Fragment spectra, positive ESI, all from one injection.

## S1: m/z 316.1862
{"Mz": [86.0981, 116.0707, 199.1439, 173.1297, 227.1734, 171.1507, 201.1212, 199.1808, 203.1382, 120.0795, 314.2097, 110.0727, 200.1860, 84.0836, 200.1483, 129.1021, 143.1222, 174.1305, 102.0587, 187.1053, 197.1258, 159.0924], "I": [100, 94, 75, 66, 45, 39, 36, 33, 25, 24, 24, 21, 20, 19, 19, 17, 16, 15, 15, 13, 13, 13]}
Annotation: The ion is C14H26N3O5+. This scan alone may not settle the call. Eluted at 2.2 min.

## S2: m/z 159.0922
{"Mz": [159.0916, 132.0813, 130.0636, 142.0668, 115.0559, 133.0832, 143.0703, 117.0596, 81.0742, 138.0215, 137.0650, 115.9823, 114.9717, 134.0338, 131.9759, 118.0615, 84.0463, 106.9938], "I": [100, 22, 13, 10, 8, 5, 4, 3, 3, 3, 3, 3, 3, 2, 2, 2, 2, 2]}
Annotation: The ion is C10H11N2+. This scan alone may not settle the call. Eluted at 1.9 min.

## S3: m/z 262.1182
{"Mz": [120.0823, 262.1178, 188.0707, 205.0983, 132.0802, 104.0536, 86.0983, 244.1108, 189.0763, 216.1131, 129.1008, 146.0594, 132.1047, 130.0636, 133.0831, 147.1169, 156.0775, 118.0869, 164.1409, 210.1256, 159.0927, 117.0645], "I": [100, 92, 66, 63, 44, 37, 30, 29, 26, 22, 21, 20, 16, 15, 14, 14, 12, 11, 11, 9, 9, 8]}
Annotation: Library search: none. Formula: undetermined. Mass differences fit CH2O2 to 216.1131, H3PO4 to 164.1409. Fragments with one fitting formula: 159.0927 C10H11N2+, 118.0869 C5H12NO2+. Eluted at 2.2 min.

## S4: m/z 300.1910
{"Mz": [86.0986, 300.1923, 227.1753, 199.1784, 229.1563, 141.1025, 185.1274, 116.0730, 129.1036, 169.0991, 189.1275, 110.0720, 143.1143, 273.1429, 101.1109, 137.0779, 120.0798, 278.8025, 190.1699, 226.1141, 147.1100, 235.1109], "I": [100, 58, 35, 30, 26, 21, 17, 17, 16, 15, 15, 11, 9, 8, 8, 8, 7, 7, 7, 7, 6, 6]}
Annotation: The ion is C14H26N3O4+. This scan alone may not settle the call. Eluted at 2.1 min.

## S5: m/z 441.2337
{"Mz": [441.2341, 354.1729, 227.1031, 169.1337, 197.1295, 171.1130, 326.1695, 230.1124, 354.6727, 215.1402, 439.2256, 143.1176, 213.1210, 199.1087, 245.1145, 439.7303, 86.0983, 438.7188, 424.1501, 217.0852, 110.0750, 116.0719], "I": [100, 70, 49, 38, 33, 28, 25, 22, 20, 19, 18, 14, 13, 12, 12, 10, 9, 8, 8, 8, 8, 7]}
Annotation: C20H33N4O7+; most likely C20H32N4O7 as [M+H]+. No structure assigned. This scan alone may not settle the call. Eluted at 2.1 min.
Assigned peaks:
  116.0719: C5H10NO2+
  143.1176: C7H15N2O+
  169.1337: C9H17N2O+
  171.1130: C8H15N2O2+
  197.1295: C10H17N2O2+
  199.1087: C9H15N2O3+
  213.1210: C5H17N4O5+
  215.1402: C10H19N2O3+
  217.0852: C11H11N3O2+•
  227.1031: C10H15N2O4+
  245.1145: C10H17N2O5+
  441.2341: precursor

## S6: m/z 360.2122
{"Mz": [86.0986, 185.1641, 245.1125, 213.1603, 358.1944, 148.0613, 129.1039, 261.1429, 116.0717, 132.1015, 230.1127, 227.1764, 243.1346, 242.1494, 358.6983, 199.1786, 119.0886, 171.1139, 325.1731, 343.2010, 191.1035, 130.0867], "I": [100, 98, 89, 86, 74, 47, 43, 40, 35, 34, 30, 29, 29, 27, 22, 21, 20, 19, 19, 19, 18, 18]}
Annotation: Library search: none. Formula: undetermined. Fragments with one fitting formula: 116.0717 C5H10NO2+. Eluted at 1.9 min.

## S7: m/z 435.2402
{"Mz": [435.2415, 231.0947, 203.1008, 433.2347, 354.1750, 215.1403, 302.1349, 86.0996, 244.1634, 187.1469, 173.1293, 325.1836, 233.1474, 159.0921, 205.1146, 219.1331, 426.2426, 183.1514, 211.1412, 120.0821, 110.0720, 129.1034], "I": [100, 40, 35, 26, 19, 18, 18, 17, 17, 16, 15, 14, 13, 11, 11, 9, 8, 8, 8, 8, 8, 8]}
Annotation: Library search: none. Formula: undetermined. Fragments with one fitting formula: 173.1293 C8H17N2O2+, 159.0921 C10H11N2+, 129.1034 C6H13N2O+, 120.0821 C8H10N+. Eluted at 2.1 min.

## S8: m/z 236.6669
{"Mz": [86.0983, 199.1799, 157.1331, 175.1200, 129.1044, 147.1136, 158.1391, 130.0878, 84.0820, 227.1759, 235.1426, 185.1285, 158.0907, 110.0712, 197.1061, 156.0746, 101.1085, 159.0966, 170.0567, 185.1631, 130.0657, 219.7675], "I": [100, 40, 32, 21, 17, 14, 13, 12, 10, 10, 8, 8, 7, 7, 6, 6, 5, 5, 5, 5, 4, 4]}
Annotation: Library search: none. Formula: undetermined. Eluted at 2.1 min.

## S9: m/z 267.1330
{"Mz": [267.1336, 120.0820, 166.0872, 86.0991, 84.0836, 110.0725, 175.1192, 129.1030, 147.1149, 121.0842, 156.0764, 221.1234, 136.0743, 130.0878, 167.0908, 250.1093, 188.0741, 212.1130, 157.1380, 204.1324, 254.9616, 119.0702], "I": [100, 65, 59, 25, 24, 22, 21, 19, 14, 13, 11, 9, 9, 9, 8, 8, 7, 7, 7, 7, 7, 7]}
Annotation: Ion formula probably C13H19N2O4+. Class: Carboxylic acids and derivatives. Eluted at 2.0 min.
Chance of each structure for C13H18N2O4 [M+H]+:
  H-Thr-Phe-OH, CC(O)C(N)C(=O)NC(Cc1ccccc1)C(=O)O 0.10
  other 0.90
Assigned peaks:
  119.0702: C5H11O3+
  120.0820: C8H10N+
  129.1030: C6H13N2O+
  166.0872: C9H12NO2+
  250.1093: C13H16NO4+ loss of NH3
  267.1336: precursor

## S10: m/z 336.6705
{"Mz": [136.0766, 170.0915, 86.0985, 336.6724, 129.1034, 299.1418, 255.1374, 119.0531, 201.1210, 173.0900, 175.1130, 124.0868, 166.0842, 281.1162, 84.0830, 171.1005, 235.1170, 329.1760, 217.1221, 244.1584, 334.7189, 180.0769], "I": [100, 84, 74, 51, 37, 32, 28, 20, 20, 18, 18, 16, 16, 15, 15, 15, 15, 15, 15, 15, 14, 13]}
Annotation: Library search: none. Formula: undetermined. Fragments with one fitting formula: 136.0766 C8H10NO+, 129.1034 C6H13N2O+, 124.0868 C6H10N3+. Eluted at 2.1 min.

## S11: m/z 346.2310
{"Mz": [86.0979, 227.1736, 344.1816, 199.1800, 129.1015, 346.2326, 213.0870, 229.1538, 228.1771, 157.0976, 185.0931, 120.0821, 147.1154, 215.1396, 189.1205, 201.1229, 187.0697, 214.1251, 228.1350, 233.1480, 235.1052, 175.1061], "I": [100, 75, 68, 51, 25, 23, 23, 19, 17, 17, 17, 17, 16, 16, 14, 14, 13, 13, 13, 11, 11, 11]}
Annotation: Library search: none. Formula: undetermined. Eluted at 2.2 min.

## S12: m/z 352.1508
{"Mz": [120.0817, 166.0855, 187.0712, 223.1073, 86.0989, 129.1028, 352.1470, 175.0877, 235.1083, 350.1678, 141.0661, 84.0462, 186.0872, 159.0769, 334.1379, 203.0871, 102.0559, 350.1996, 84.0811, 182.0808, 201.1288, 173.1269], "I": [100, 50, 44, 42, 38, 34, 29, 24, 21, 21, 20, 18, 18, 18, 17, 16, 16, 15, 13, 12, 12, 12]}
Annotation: C16H22N3O6+; most likely C16H21N3O6 as [M+H]+. No structure assigned. Eluted at 2.1 min.
Chance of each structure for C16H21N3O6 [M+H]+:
  Glu-Gly-Phe, NC(CCC(=O)O)C(=O)NCC(=O)NC(Cc1ccccc1)C(=O)O 0.19
  Ala-Asp-Phe, CC(N)C(=O)NC(CC(=O)O)C(=O)NC(Cc1ccccc1)C(=O)O 0.05
  CC(C(=O)O)C(N)C(=O)NCC(=O)NC(Cc1ccccc1)C(=O)O (in silico) 0.03
  other 0.73
Assigned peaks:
  84.0811: C5H10N+
  102.0559: C4H8NO2+
  120.0817: C8H10N+
  129.1028: C6H13N2O+
  141.0661: C6H9N2O2+
  159.0769: C6H11N2O3+
  175.0877: C10H11N2O+
  186.0872: C7H12N3O3+
  187.0712: C7H11N2O4+
  201.1288: C14H17O+
  235.1083: C12H15N2O3+

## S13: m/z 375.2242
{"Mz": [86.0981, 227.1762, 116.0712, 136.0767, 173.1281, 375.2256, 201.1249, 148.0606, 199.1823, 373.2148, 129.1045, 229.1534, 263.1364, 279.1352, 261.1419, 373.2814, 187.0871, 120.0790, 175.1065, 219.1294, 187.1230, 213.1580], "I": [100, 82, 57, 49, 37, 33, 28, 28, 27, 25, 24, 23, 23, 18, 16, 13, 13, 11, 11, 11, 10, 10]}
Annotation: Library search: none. Formula: undetermined. Fragments with one fitting formula: 136.0767 C8H10NO+, 116.0712 C5H10NO2+. Eluted at 2.1 min.

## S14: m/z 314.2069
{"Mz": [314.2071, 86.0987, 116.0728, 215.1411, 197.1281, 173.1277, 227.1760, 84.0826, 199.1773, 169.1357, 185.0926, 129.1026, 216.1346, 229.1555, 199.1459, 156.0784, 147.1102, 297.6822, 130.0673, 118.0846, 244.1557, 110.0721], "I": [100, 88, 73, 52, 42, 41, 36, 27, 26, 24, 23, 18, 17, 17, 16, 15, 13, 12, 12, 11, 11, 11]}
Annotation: The ion is C15H28N3O4+. This scan alone may not settle the call. Eluted at 2.1 min.

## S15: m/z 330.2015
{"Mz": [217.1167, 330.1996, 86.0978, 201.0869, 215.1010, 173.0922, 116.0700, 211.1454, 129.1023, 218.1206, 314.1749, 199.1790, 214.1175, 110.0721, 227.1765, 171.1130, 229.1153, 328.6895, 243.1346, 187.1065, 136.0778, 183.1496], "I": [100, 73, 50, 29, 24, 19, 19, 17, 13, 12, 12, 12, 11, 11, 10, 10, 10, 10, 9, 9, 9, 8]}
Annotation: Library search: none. Formula: undetermined. Fragments with one fitting formula: 173.0922 C7H13N2O3+. Eluted at 2.0 min.

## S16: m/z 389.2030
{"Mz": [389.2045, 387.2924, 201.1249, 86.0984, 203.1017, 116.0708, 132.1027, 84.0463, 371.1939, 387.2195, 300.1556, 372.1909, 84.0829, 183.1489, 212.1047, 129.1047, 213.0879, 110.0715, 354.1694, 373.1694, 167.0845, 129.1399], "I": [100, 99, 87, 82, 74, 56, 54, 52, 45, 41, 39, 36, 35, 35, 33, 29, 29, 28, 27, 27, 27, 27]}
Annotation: The ion is C16H29N4O7+. This scan alone may not settle the call. Eluted at 2.0 min.

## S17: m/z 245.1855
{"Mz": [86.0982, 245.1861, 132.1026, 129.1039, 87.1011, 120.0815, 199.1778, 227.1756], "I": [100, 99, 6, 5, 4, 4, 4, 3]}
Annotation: The ion is C12H25N2O3+. This scan alone may not settle the call. Some main peaks are unassigned, so the spectrum may be mixed. Eluted at 2.2 min.

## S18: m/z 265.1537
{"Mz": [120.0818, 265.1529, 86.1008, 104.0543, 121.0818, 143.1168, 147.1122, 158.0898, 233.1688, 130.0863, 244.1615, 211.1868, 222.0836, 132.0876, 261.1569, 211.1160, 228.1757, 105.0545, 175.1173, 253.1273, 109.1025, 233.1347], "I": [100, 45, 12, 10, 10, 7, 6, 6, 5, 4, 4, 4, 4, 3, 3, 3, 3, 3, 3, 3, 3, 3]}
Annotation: C14H21N2O3+; most likely C14H20N2O3 as [M+H]+. No structure assigned. Eluted at 2.2 min.
Assigned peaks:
  120.0818: C8H10N+
  130.0863: C6H12NO2+
  265.1529: precursor

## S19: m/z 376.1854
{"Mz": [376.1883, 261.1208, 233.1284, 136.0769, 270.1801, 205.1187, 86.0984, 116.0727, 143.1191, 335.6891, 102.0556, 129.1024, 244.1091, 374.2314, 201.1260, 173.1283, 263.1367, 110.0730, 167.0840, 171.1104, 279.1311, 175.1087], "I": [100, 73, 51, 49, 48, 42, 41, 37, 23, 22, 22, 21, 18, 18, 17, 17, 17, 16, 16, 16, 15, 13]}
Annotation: Ion formula probably C19H26N3O5+. This scan alone may not settle the call. Eluted at 2.1 min.

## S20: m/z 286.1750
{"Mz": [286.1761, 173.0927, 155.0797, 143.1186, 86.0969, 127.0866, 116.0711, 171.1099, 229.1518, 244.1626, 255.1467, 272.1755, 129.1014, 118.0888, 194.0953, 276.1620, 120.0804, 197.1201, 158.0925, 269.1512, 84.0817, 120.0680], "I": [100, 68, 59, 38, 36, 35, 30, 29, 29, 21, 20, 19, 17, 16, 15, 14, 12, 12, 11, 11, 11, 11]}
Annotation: C13H24N3O4+; most likely C13H23N3O4 as [M+H]+. No structure assigned. Eluted at 1.9 min.

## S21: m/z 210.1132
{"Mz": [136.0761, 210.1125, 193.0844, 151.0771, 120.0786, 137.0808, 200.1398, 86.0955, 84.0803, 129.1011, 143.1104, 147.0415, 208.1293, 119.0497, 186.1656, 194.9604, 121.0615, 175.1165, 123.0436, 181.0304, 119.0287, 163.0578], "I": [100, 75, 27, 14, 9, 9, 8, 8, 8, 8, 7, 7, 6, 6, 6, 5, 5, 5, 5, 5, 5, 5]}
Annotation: Likely Tyrosine ethyl ester, CCOC(=O)C(N)Cc1ccc(O)cc1 (C11H15NO3, [M+H]+). This scan alone may not settle the call. Eluted at 2.1 min.
Chance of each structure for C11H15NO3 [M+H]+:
  Tyrosine ethyl ester, CCOC(=O)C(N)Cc1ccc(O)cc1 0.75
  other 0.25
Assigned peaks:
  84.0803: C5H10N+
  119.0497: C8H7O+ loss of C3H9NO2
  123.0436: C7H7O2+ loss of C4H9NO
  136.0761: C8H10NO+ tyrosine immonium
  210.1125: precursor

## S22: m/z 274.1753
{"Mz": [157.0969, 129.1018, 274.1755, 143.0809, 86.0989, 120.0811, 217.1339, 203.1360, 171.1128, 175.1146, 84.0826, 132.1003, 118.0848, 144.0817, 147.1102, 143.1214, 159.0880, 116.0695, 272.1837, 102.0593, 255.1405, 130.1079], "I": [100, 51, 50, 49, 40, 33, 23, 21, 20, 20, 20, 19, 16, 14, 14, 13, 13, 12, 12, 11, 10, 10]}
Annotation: Ion formula probably C12H24N3O4+. This scan alone may not settle the call. Eluted at 2.0 min.

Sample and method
Species: Mus musculus
MS platform: maXis
Preparation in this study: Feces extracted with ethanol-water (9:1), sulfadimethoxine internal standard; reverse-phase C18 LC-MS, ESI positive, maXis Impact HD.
This injection: antibiotics: none; extract: ethanol-water (9:1); treatment: high-fat diet; method: reverse phase C18, ESI positive, maXis Impact HD; health: SI, NASH, obese, no IgA; time: 11 months; material: feces; genotype: Iga knockout; strain: C57Bl/6
Data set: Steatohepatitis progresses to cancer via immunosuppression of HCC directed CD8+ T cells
